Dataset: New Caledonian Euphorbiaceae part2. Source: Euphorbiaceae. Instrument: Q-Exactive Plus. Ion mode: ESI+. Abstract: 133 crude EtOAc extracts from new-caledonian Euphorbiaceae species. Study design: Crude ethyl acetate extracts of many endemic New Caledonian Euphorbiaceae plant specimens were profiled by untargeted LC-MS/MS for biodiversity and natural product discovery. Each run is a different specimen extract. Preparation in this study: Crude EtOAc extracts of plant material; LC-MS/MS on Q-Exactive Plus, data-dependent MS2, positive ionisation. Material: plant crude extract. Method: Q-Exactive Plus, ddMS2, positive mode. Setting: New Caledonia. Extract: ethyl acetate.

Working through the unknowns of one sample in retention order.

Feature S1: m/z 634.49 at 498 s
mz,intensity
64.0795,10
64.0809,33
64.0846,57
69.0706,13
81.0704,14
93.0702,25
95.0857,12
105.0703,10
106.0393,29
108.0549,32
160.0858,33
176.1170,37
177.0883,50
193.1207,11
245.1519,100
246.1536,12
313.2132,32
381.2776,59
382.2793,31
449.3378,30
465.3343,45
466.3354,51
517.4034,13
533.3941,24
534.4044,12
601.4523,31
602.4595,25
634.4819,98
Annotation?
By mass alone: 105.0703 C8H9+, 95.0857 C7H11+, 93.0702 C7H9+, 81.0704 C6H9+. No confident formula. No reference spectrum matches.

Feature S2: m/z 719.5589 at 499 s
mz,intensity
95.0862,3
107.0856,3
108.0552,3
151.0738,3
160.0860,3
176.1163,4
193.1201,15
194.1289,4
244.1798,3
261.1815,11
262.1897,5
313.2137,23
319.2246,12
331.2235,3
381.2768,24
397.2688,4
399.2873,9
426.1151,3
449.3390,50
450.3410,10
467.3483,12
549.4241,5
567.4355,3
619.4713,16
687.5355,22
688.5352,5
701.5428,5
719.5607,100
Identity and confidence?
By mass alone: 107.0856 C8H11+, 95.0862 C7H11+. No confident formula. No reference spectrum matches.

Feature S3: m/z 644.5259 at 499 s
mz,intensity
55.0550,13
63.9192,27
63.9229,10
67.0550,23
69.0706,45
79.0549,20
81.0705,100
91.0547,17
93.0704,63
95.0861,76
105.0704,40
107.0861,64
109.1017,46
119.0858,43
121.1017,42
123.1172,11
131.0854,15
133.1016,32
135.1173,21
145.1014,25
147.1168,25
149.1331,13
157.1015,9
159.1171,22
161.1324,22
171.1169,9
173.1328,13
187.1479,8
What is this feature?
By mass alone: 173.1328 C13H17+, 171.1169 C13H15+, 161.1324 C12H17+, 159.1171 C12H15+, 157.1015 C12H13+, 149.1331 C11H17+, 145.1014 C11H13+, 131.0854 C10H11+, 123.1172 C9H15+, 119.0858 C9H11+, 109.1017 C8H13+, 107.0861 C8H11+, 105.0704 C8H9+, 95.0861 C7H11+, 93.0704 C7H9+, 91.0547 C7H7+, 81.0705 C6H9+. No confident formula. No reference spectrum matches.

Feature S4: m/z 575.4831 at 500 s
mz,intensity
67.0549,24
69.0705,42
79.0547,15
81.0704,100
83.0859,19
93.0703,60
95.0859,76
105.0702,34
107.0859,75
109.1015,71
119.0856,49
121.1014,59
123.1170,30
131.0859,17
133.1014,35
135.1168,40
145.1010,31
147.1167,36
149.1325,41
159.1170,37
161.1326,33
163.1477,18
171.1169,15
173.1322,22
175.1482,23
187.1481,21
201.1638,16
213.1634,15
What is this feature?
By mass alone: 173.1322 C13H17+, 171.1169 C13H15+, 161.1326 C12H17+, 159.1170 C12H15+, 149.1325 C11H17+, 145.1010 C11H13+, 131.0859 C10H11+, 123.1170 C9H15+, 119.0856 C9H11+, 109.1015 C8H13+, 107.0859 C8H11+, 105.0702 C8H9+, 95.0859 C7H11+, 93.0703 C7H9+, 83.0859 C6H11+, 81.0704 C6H9+, 79.0547 C6H7+, 69.0705 C5H9+. No confident formula. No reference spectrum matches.

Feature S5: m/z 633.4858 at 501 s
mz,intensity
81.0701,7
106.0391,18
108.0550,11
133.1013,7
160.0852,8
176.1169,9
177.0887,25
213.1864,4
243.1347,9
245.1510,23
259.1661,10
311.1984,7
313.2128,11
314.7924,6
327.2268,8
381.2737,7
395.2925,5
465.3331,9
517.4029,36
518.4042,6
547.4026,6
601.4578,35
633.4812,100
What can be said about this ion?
By mass alone: 81.0701 C6H9+. No confident formula. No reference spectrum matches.

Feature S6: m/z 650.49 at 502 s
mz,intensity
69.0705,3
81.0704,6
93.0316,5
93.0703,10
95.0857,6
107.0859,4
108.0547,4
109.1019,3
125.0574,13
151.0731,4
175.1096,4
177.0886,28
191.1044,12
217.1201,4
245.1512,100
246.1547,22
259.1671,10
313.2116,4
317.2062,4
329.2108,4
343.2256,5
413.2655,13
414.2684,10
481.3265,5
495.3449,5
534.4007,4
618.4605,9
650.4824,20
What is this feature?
By mass alone: 95.0857 C7H11+, 93.0703 C7H9+, 81.0704 C6H9+. No confident formula. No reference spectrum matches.

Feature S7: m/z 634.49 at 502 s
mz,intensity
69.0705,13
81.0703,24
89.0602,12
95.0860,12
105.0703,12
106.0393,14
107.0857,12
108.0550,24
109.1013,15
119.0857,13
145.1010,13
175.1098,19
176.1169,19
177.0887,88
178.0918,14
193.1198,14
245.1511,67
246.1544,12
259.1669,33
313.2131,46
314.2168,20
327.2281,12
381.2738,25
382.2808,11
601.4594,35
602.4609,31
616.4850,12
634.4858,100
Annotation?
By mass alone: 145.1010 C11H13+, 119.0857 C9H11+, 109.1013 C8H13+, 107.0857 C8H11+, 105.0703 C8H9+, 95.0860 C7H11+, 89.0602 C4H9O2+, 81.0703 C6H9+, 69.0705 C5H9+. No confident formula. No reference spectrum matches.

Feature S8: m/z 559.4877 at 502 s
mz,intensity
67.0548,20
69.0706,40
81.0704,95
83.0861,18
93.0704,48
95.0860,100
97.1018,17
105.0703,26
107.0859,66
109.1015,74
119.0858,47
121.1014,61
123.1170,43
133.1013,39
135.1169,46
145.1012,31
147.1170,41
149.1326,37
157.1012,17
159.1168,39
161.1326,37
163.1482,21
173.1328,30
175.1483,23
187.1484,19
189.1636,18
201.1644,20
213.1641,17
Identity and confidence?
By mass alone: 173.1328 C13H17+, 163.1482 C12H19+, 161.1326 C12H17+, 159.1168 C12H15+, 157.1012 C12H13+, 149.1326 C11H17+, 145.1012 C11H13+, 123.1170 C9H15+, 119.0858 C9H11+, 109.1015 C8H13+, 107.0859 C8H11+, 105.0703 C8H9+, 97.1018 C7H13+, 95.0860 C7H11+, 93.0704 C7H9+, 83.0861 C6H11+, 81.0704 C6H9+, 67.0548 C5H7+. No confident formula. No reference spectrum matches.

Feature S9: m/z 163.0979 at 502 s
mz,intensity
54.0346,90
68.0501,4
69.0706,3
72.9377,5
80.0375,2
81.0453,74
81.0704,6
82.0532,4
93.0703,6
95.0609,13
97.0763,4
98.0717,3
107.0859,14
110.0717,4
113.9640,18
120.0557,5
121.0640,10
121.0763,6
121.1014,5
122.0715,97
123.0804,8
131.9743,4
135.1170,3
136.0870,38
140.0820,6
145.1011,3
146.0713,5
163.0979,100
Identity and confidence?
By mass alone: 136.0870 C7H10N3+, 123.0804 C8H11O+, 122.0715 C6H8N3+, 121.0763 C7H9N2+, 107.0859 C8H11+, 95.0609 C5H7N2+, 93.0703 C7H9+, 81.0453 C4H5N2+. No confident formula. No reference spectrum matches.

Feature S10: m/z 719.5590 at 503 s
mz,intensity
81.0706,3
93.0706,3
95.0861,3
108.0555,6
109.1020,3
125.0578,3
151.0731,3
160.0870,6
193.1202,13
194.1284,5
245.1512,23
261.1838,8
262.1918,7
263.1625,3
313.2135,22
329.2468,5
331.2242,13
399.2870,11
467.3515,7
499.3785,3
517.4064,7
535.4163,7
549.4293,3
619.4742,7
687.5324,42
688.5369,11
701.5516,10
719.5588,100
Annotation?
By mass alone: 160.0870 C9H10N3+, 108.0555 C5H6N3+, 95.0861 C7H11+. No confident formula. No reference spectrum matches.

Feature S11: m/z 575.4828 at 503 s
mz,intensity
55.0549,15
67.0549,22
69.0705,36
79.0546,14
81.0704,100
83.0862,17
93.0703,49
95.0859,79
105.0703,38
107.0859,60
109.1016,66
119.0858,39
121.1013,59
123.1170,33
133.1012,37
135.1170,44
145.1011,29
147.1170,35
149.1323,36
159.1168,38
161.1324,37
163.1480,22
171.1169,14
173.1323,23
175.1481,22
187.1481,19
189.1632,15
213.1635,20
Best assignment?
By mass alone: 173.1323 C13H17+, 171.1169 C13H15+, 163.1480 C12H19+, 161.1324 C12H17+, 159.1168 C12H15+, 149.1323 C11H17+, 145.1011 C11H13+, 123.1170 C9H15+, 119.0858 C9H11+, 109.1016 C8H13+, 107.0859 C8H11+, 105.0703 C8H9+, 95.0859 C7H11+, 93.0703 C7H9+, 83.0862 C6H11+, 81.0704 C6H9+, 79.0546 C6H7+, 67.0549 C5H7+. No confident formula. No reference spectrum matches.

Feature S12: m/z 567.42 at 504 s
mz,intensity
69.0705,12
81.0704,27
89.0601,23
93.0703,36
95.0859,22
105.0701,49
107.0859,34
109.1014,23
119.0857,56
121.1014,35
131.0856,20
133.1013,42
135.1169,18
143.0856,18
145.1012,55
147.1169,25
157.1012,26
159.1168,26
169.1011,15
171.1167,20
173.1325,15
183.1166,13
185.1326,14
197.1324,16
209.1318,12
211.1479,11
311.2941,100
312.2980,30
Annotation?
By mass alone: 173.1325 C13H17+, 171.1167 C13H15+, 169.1011 C13H13+, 159.1168 C12H15+, 157.1012 C12H13+, 145.1012 C11H13+, 143.0856 C11H11+, 131.0856 C10H11+, 119.0857 C9H11+, 109.1014 C8H13+, 107.0859 C8H11+, 105.0701 C8H9+, 95.0859 C7H11+, 93.0703 C7H9+, 89.0601 C4H9O2+, 81.0704 C6H9+, 69.0705 C5H9+. No confident formula. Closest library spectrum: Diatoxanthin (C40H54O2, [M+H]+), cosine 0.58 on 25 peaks; too weak to name it.

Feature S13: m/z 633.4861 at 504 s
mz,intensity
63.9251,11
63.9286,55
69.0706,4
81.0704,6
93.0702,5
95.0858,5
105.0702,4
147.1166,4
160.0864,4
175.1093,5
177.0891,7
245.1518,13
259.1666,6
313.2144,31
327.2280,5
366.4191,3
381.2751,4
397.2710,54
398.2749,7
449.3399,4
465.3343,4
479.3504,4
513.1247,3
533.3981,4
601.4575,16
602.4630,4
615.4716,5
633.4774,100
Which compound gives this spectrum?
By mass alone: 105.0702 C8H9+, 95.0858 C7H11+, 93.0702 C7H9+, 81.0704 C6H9+. No confident formula. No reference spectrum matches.

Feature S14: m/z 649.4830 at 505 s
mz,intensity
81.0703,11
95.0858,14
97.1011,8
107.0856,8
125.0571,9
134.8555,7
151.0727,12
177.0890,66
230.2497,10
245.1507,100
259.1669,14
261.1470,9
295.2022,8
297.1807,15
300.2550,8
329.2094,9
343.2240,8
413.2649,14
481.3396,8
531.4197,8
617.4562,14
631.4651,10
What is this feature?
By mass alone: 107.0856 C8H11+, 97.1011 C7H13+, 95.0858 C7H11+, 81.0703 C6H9+. No confident formula. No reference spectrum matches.

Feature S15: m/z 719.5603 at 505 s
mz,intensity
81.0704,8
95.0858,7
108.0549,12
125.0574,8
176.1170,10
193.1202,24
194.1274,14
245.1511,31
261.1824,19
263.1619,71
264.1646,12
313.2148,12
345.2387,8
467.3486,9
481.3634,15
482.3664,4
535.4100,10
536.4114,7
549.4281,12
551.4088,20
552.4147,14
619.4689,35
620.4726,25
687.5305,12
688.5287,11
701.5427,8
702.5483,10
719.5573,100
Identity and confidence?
By mass alone: 95.0858 C7H11+, 81.0704 C6H9+. No confident formula. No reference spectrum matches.

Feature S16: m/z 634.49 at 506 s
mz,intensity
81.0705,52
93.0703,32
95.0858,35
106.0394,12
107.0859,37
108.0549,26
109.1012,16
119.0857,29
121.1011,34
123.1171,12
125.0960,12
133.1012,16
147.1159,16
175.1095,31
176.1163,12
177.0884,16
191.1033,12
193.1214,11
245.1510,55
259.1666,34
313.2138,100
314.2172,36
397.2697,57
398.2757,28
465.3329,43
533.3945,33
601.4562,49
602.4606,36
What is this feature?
By mass alone: 125.0960 C8H13O+, 123.1171 C9H15+, 119.0857 C9H11+, 109.1012 C8H13+, 107.0859 C8H11+, 95.0858 C7H11+, 93.0703 C7H9+, 81.0705 C6H9+. No confident formula. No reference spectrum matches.

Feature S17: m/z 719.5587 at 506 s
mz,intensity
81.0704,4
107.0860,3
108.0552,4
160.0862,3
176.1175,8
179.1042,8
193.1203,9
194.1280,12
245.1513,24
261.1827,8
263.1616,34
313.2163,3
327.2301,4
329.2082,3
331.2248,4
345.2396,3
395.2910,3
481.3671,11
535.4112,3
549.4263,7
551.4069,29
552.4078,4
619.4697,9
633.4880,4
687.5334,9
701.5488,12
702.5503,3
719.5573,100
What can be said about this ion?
By mass alone: 107.0860 C8H11+, 81.0704 C6H9+. No confident formula. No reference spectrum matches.

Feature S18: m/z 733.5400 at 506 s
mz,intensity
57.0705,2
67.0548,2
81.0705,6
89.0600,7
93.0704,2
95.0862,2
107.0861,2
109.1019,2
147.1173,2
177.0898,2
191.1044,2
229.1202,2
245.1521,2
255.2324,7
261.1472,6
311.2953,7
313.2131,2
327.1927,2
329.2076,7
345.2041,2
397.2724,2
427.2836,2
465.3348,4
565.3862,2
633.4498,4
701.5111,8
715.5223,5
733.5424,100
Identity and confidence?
By mass alone: 107.0861 C8H11+, 95.0862 C7H11+, 93.0704 C7H9+, 89.0600 C4H9O2+, 81.0705 C6H9+, 67.0548 C5H7+. No confident formula. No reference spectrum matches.

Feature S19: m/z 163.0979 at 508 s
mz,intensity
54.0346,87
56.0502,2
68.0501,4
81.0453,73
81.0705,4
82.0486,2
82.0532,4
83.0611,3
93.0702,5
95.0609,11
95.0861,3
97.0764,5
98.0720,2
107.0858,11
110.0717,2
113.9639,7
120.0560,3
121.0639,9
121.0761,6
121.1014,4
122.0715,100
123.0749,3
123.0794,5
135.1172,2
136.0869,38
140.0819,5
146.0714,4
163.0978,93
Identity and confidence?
By mass alone: 136.0869 C7H10N3+, 122.0715 C6H8N3+, 121.0761 C7H9N2+, 107.0858 C8H11+, 95.0609 C5H7N2+, 81.0453 C4H5N2+. No confident formula. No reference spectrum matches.
